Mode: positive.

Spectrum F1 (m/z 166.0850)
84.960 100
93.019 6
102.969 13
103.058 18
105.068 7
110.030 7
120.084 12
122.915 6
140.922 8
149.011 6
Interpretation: Ion formula C9H12NO2+; adduct and structure open. Much of the strong signal is not assigned to this ion. RT = 2.9 min

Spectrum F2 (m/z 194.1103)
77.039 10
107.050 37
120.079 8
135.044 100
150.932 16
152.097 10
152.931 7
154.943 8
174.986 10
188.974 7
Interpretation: Unknown. RT = 2.9 min

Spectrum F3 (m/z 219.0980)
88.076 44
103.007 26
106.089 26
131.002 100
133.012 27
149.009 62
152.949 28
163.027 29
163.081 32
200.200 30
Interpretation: Low-mass fragments fit 88.076 C4H10NO+. RT = 2.9 min

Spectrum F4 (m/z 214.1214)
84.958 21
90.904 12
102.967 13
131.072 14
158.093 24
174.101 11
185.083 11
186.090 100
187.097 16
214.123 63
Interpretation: Ion formula C14H16NO+; adduct and structure open. This scan alone may not settle the call. RT = 2.9 min

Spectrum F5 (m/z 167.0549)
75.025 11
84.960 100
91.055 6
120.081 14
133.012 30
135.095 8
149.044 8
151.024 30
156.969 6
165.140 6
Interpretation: Low-mass fragments fit 91.055 C7H7+. RT = 2.9 min

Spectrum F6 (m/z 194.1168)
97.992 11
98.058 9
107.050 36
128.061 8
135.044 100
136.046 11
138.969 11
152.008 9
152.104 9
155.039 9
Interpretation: Best ion formula, uncertain: C11H16NO2+. (p = 0.73). RT = 3.1 min.
Peak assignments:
  135.044 C8H7O2+ (loss of C3H9N)

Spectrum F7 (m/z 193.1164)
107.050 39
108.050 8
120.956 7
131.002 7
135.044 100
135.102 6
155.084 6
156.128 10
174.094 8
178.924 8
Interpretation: Unknown. RT = 3.6 min

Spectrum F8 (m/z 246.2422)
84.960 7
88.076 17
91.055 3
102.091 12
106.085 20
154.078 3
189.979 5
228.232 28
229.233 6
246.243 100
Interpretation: Best ion formula, uncertain: C14H32NO2+. (p = 0.87). RT = 3.6 min.
Ranked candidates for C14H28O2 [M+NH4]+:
  Myristic acid, CCCCCCCCCCCCCC(=O)O (0.30)
  none of these (0.70)
Peak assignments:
  88.076 C4H10NO+
  102.091 C5H12NO+
  228.232 C14H30NO+ (loss of H2O)
  246.243 C14H32NO2+ precursor

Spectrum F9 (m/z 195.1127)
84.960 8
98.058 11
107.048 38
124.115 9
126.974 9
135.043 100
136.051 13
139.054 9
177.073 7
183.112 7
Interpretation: Ion formula C10H15N2O2+; adduct and structure open. This scan alone may not settle the call. (p = 0.97). RT = 3.7 min.
Ranked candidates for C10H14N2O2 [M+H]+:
  4-[(2-aminoethylamino)methyl]benzoic acid, NCCNCc1ccc(C(=O)O)cc1 (0.09)
  2-aminoethyl 4-(aminomethyl)benzoate, NCCOC(=O)c1ccc(CN)cc1 (0.04)
  none of these (0.87)
Peak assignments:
  135.043 C8H7O2+ (loss of C2H8N2)
  136.051 C8H8O2+•

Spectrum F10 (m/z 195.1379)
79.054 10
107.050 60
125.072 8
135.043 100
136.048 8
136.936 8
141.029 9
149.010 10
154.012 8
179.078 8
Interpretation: Best ion formula, uncertain: C12H19O2+. This spectrum alone may not be enough to confirm it. Much of the strong signal is not assigned to this ion. RT = 3.8 min

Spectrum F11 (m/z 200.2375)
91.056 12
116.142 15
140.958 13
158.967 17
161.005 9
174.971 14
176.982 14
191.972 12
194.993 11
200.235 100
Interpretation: Unassigned. RT = 3.8 min

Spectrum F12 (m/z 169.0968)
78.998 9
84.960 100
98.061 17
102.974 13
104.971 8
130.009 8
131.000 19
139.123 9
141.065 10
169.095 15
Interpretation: Mass differences fit C2H4 to 141.065. Low-mass fragments fit 141.065 C6H9N2O2+. RT = 3.8 min

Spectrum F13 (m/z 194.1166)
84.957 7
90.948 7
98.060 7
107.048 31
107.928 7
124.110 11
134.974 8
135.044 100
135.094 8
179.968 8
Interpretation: Ion formula C11H16NO2+; adduct and structure open. This scan alone may not settle the call. (p = 0.96). RT = 4.0 min.
Peak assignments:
  98.060 C5H8NO+ (loss of C6H8O)
  135.044 C8H7O2+ (loss of C3H9N)

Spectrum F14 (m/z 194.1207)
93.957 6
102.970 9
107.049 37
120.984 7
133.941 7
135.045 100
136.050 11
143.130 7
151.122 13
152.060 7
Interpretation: No confident match or formula. RT = 4.2 min

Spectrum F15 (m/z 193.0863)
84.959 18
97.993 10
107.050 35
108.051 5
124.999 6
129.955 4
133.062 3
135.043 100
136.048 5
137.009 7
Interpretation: Likely formula C11H12O3 ([M+H]+, ion C11H13O3+). This scan alone may not settle the call. (p = 0.83). RT = 4.3 min.
Ranked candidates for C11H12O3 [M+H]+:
  Helional, CC(C=O)Cc1ccc2c(c1)OCO2 (0.35)
  Piperonyl acetone, CC(=O)CCc1ccc2c(c1)OCO2 (0.12)
  none of these (0.53)
Peak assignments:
  107.050 C7H7O+ (loss of C4H6O2)
  135.043 C8H7O2+ (loss of C3H6O)

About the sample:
Mass spectrometer: maXis
Run details: run type: blank; method: polar C18 reverse phase, positive ESI, maXis Q-ToF
Project: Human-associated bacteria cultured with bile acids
